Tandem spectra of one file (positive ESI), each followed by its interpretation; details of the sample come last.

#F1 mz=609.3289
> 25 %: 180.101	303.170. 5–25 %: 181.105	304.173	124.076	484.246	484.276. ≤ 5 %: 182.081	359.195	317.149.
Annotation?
Ion C33H45N4O7+, likely [M+H]+ of C33H44N4O7; structure open. Likely class: Tetrapyrroles and derivatives. Elutes at 268 s.
Peak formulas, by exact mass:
124.076: C7H10NO+
180.101: C10H14NO2+
182.081: C9H12NO3+
303.170: C17H23N2O3+
Chance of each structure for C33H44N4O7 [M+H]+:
CCC1=C(C)C(Cc2[nH]c(Cc3[nH]c(CC4NC(=O)C(C)=C4CCO)c(C)c3CCC(=O)O)c(CCC(=O)O)c2C)NC1=O (0.30)
CC=C1C(=O)NC(Cc2[nH]c(Cc3[nH]c(=CC4NC(=O)C(C)C4CC)c(=CO)c3CCC(=O)O)c(CCC(=O)O)c2C)C1C (0.04)
CCC1C(=O)NC(Cc2[nH]c(Cc3[nH]c(C=C4NC(=O)C(C)C4CC)c(C)c3CCC(=O)O)c(CCC(=O)O)c2C)C1=CO (0.04)
not listed (0.62)

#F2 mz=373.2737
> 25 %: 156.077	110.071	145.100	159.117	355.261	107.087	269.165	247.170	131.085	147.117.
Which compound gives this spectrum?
The ion is C24H37O3+. Elutes at 270 s.

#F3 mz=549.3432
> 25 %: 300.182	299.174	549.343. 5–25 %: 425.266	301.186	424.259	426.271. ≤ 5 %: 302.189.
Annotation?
Ion C32H45N4O4+, likely [M+H]+ of C32H44N4O4; structure open. Likely class: Tetrapyrroles and derivatives. A better scan would help confirm this. Elutes at 274 s.
Peak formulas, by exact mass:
299.174: C18H23N2O2+
300.182: C18H24N2O2+•
424.259: C25H34N3O3+ (C7H11NO lost)
425.266: C25H35N3O3+•
549.343: C32H45N4O4+ (precursor)

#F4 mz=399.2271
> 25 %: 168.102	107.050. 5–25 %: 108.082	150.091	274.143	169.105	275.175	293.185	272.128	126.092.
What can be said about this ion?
Ion C23H31N2O4+, likely [M+H]+ of C23H30N2O4; structure open. Elutes at 276 s.
Peak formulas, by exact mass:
107.050: C7H7O+
108.082: C7H10N+
126.092: C7H12NO+
150.091: C9H12NO+
168.102: C9H14NO2+
272.128: C16H18NO3+ (C7H13NO lost)
274.143: C16H20NO3+ (C7H11NO lost)
275.175: C16H23N2O2+ (C7H8O2 lost)
293.185: C16H25N2O3+ (C7H6O lost)

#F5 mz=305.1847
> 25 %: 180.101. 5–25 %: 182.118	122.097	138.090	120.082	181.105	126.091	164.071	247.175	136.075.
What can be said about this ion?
Small ions: 122.097 C8H12N+. Candidate ion formulas, none certain: C17H25N2O3+ 0.16. Elutes at 276 s.

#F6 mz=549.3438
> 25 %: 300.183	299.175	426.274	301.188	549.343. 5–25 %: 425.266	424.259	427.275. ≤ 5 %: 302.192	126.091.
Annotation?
Ion C32H45N4O4+, likely [M+H]+ of C32H44N4O4; structure open. Likely class: Tetrapyrroles and derivatives. A better scan would help confirm this. Elutes at 279 s.
Peak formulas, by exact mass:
126.091: C7H12NO+
299.175: C18H23N2O2+
300.183: C18H24N2O2+•
424.259: C25H34N3O3+ (C7H11NO lost)
425.266: C25H35N3O3+•
426.274: C25H36N3O3+ (C7H9NO lost)
549.343: C32H45N4O4+ (precursor)

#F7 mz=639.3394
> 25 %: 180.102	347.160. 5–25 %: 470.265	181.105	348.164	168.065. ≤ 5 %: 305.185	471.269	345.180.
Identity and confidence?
Ion C34H47N4O8+, likely [M+H]+ of C34H46N4O8; structure open. Likely class: Tetrapyrroles and derivatives. Elutes at 284 s.
Peak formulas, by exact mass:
168.065: C8H10NO3+
180.102: C10H14NO2+
305.185: C17H25N2O3+
347.160: C18H23N2O5+
470.265: C26H36N3O5+ (C8H11NO3 lost)

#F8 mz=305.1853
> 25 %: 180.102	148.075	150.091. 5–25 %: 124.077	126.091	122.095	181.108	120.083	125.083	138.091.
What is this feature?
Tentative composition C17H25N2O3+. Elutes at 286 s.
Peak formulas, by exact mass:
126.091: C7H12NO+ (C10H13NO2 lost)
138.091: C8H12NO+ (C9H13NO2 lost)
148.075: C9H10NO+ (C8H15NO2 lost)
150.091: C9H12NO+ (C8H13NO2 lost)
180.102: C10H14NO2+ (C7H11NO lost)
Chance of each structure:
CC(=CC(C)C(=O)c1ccc(N(C)C)cc1)CCC(=O)NO as [M+H]+ (0.16)
trichostatic acid, CC(C=CC(=O)O)=CC(C)C(=O)c1ccc(N(C)C)cc1 as [M+NH4]+ (0.04)
CC(C=CC(O)NO)=CC(C)C(=O)c1ccc(N(C)C)cc1 as [M+H]+ (0.03)
not listed (0.77)

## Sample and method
Organism: Homo sapiens
MS platform: maXis
Preparation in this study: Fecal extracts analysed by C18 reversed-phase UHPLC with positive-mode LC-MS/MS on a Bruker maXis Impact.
Sample metadata: time: post supplementation; treatment: ketone supplementation with ketogenic diet; method: C18 RP-UHPLC, positive mode, Bruker maXis Impact; material: feces
Dataset: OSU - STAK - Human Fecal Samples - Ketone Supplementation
